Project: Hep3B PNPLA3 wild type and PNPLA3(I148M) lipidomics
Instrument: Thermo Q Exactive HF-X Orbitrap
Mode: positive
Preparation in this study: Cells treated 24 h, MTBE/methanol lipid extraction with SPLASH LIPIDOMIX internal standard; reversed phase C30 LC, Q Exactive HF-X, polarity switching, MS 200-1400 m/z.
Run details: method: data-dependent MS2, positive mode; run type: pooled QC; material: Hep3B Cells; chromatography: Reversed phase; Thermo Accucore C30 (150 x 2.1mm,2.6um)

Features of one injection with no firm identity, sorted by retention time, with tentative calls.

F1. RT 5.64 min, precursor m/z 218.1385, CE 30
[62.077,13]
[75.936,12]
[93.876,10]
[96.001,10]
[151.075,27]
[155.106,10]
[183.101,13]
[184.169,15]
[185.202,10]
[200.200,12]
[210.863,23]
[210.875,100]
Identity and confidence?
Best ion formula, uncertain: C10H20NO4+. This spectrum alone may not be enough to confirm it. The spectrum may be mixed.

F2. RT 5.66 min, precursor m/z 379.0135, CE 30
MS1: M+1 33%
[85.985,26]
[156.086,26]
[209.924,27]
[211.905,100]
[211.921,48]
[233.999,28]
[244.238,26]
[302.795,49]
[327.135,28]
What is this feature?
Likely inorganic or metal-containing ion.

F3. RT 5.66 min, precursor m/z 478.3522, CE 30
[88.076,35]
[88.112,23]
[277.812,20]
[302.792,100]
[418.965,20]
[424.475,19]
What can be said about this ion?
No annotation.

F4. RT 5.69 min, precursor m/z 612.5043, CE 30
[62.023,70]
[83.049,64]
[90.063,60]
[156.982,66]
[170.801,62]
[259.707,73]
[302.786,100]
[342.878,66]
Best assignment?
Likely inorganic or metal-containing ion.

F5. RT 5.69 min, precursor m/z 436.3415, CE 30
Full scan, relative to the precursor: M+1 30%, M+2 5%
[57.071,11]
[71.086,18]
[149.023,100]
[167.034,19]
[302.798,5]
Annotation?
Likely formula C26H42O4 ([M+NH4]+, ion C26H46NO4+). Likely class: Benzene and substituted derivatives.
Peak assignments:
  167.034: C8H7O4+
  149.023: C8H5O3+
  71.086: C5H11+
  57.071: C4H9+
Possible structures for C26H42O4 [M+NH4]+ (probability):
  11% Dinonyl phthalate, CCCCCCCCCOC(=O)c1ccccc1C(=O)OCCCCCCCCC
  5% Octyl decyl phthalate, CCCCCCCCCCOC(=O)c1ccccc1C(=O)OCCCCCCCC
  4% 1-O-heptyl 2-O-undecyl benzene-1,2-dicarboxylate, CCCCCCCCCCCOC(=O)c1ccccc1C(=O)OCCCCCCC
  3% bis(2-ethylheptyl) benzene-1,2-dicarboxylate, CCCCCC(CC)COC(=O)c1ccccc1C(=O)OCC(CC)CCCCC
  77% none of these

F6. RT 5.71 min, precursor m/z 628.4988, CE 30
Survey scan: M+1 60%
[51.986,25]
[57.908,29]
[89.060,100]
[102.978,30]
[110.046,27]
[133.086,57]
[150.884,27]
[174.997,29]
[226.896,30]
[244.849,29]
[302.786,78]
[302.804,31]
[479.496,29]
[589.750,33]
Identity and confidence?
Best ion formula, uncertain: C32H70NO10+. Much of the strong signal is not assigned to this ion.

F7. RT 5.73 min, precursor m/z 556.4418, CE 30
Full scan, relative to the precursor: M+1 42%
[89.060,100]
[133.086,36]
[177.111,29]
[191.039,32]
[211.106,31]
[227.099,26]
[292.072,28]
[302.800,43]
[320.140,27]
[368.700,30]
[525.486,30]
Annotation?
Best ion formula, uncertain: C28H62NO9+.

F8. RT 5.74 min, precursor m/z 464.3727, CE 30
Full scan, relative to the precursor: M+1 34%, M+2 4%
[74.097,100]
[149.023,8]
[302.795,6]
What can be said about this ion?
Best ion formula, uncertain: C28H50NO4+.
Peak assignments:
  149.023: C8H5O3+
  74.097: C4H12N+

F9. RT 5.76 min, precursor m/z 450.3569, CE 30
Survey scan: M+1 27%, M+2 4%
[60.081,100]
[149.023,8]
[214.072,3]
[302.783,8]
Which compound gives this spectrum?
Best ion formula, uncertain: C27H48NO4+.
Peak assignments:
  149.023: C8H5O3+
  60.081: C3H10N+

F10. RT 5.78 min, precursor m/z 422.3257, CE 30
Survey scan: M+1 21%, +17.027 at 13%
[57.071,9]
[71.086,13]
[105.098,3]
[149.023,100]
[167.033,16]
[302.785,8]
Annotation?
Best ion formula, uncertain: C25H44NO4+. This scan alone may not settle the call.
Peak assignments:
  167.033: C8H7O4+
  149.023: C8H5O3+
  71.086: C5H11+
  57.071: C4H9+

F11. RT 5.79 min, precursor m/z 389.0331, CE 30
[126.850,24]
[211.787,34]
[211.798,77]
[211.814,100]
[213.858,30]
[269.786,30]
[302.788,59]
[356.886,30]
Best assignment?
Likely inorganic or metal-containing ion.

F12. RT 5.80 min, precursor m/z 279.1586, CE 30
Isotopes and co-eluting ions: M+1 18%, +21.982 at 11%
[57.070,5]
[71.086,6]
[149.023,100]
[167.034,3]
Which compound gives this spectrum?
Tentatively MEHP, CCCCC(CC)COC(=O)c1ccccc1C(=O)O (C16H22O4, [M+H]+). Likely class: Benzene and substituted derivatives.
Peak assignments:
  149.023: C8H5O3+ (C8H18O lost)
  71.086: C5H11+
  57.070: C4H9+
Possible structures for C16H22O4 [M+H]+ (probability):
  66% MEHP, CCCCC(CC)COC(=O)c1ccccc1C(=O)O
  4% Octyl hydrogen phthalate, CCCCCCCCOC(=O)c1ccccc1C(=O)O
  30% none of these

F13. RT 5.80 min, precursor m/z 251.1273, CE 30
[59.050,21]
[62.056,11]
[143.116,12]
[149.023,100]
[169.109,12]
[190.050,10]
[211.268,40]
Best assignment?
Likely formula C14H18O4 ([M+H]+, ion C14H19O4+). Likely class: Benzene and substituted derivatives.
Peak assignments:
  149.023: C8H5O3+ (C6H14O lost)
  59.050: C3H7O+ (C11H12O3 lost)
Possible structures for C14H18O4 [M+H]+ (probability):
  26% Diisopropyl phthalate, CC(C)OC(=O)c1ccccc1C(=O)OC(C)C
  4% Dipropyl phthalate, CCCOC(=O)c1ccccc1C(=O)OCCC
  70% none of these

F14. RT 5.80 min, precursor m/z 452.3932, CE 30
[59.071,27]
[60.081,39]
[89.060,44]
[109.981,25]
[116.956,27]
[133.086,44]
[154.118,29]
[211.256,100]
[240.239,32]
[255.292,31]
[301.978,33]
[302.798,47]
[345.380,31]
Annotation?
Unassigned. The spectrum may be mixed.

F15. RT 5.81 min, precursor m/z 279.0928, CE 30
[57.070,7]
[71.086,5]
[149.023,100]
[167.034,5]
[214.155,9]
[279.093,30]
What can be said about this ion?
Best ion formula, uncertain: C18H16OP+. This spectrum alone may not be enough to confirm it. Much of the strong signal is not assigned to this ion. The spectrum may be mixed.

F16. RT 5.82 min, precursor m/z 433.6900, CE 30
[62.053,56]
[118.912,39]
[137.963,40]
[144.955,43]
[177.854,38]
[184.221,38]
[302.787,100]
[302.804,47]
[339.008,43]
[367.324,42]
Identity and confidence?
Likely inorganic or metal-containing ion.

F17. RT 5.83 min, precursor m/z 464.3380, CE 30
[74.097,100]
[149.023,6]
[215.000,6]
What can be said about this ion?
Unknown. The spectrum may be mixed.

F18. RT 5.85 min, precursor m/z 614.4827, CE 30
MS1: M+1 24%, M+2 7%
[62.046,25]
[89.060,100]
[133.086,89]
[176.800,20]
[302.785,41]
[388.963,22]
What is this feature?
Best ion formula, uncertain: C31H68NO10+.
Peak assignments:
  133.086: C6H13O3+
  89.060: C4H9O2+
Possible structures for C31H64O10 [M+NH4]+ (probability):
  16% CCCCCCCCCCCCCOCCOCCOCCOCCOCCOCCOCCOCCOCCO
  84% none of these

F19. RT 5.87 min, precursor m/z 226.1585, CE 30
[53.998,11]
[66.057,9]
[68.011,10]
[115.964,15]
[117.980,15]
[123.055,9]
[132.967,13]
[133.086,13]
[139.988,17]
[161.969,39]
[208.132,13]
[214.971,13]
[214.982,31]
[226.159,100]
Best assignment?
Unknown. The spectrum may be mixed.

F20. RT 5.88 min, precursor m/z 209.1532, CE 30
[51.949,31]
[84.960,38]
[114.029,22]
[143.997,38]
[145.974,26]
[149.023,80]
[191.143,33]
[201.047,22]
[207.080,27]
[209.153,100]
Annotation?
Best ion formula, uncertain: C13H21O2+. Much of the strong signal is not assigned to this ion. The spectrum may be mixed.

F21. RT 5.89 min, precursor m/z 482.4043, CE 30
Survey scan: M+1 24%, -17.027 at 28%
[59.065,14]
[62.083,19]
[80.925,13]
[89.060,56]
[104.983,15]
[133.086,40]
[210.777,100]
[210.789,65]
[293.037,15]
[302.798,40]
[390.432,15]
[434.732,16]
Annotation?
Not annotated.

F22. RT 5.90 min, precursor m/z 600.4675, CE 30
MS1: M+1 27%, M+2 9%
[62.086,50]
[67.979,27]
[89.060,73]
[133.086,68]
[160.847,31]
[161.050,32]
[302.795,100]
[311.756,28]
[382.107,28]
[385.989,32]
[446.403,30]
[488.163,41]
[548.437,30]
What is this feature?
Composition C30H66NO10+; not identified further. Much of the strong signal is not assigned to this ion.

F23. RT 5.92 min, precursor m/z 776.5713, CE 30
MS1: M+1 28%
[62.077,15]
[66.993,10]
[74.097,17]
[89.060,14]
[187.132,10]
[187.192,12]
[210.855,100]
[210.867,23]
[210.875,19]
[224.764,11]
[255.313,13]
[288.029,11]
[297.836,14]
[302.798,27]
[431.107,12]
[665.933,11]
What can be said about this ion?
Unknown.

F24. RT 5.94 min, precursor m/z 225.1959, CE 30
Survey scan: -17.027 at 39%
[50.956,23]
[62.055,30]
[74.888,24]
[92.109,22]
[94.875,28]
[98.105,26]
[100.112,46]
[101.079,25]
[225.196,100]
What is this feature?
Tentatively Dicyclohexylurea, O=C(NC1CCCCC1)NC1CCCCC1 (C13H24N2O, [M+H]+). Much of the strong signal is not assigned to this ion.

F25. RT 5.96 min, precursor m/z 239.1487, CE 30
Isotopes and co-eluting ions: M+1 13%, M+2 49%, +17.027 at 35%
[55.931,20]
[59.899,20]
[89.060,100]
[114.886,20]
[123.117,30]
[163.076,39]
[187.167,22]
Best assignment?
Not annotated.
